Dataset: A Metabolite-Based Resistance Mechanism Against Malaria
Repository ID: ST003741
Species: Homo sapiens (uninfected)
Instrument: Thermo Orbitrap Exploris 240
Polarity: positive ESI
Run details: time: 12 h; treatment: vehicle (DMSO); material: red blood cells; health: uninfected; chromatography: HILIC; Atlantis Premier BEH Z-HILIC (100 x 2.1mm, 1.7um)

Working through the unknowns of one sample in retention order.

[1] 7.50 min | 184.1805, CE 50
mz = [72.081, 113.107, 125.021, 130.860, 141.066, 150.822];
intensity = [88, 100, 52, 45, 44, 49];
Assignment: Tentative composition C10H22N3+. The spectrum may be mixed.

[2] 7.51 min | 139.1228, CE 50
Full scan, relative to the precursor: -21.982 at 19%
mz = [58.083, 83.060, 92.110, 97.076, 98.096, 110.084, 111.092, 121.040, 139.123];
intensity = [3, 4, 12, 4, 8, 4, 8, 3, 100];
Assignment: The ion is C8H15N2+.
Annotated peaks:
139.123: precursor
111.092: C6H11N2+ (C2H4 lost)
98.096: C6H12N+ (C2H3N lost)
97.076: C5H9N2+ (C3H6 lost)
83.060: C4H7N2+ (C4H8 lost)

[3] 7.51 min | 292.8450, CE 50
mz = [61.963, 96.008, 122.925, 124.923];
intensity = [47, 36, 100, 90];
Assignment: Reads as inorganic or metal-containing ion.

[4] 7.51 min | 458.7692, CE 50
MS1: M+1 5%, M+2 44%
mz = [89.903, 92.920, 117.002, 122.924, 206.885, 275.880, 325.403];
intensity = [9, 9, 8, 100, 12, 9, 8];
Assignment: Reads as inorganic or metal-containing ion.

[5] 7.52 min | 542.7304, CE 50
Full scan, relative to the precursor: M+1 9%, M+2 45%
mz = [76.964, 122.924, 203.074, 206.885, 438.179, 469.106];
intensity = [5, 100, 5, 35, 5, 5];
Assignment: Reads as inorganic or metal-containing ion.

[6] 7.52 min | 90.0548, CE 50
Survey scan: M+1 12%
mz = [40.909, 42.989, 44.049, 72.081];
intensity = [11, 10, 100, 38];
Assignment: C3H8NO2+; most likely C3H7NO2 as [M+H]+. No structure assigned.
Annotated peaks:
44.049: C2H6N+ (CH2O2 lost)
Structure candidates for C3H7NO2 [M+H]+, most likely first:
Sarcosine, CNCC(=O)O (0.34)
beta-Alanine, NCCC(=O)O (0.03)
other (0.63)

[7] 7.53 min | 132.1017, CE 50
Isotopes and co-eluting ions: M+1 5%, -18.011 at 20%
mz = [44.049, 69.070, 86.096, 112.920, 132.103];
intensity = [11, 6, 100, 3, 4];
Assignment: [M+H]+ of C6H13NO2; probably Leucine, CC(C)CC(N)C(=O)O or a near isomer.
Annotated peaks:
132.103: precursor
86.096: C5H12N+ (CH2O2 lost)
69.070: C5H9+ (CH5NO2 lost)
44.049: C2H6N+ (C4H8O2 lost)
Structure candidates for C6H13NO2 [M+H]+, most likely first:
Leucine, CC(C)CC(N)C(=O)O (0.82)
other (0.18)

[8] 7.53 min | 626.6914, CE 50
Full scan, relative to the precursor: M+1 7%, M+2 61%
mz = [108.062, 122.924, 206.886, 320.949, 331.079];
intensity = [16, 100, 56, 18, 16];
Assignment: Reads as inorganic or metal-containing ion.
